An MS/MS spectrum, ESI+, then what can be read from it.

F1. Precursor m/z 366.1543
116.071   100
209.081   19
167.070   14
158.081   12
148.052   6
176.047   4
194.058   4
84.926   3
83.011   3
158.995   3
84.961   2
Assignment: Low-mass fragments fit 167.070 C9H11O3+, 158.081 C7H12NO3+, 116.071 C5H10NO2+. No formula scored well. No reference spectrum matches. RT = 7.4 min

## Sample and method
Source: Piper
Instrument: Orbitrap ID-X
Study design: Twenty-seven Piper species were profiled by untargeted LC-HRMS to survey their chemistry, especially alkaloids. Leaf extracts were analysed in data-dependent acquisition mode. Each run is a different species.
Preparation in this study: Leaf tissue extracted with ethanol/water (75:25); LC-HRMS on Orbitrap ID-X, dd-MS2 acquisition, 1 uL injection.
Extract: ethanol/water 75:25
Method: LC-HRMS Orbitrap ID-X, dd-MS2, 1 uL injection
Material: leaf
Dataset: Piper Plants LC-HRMS Screening
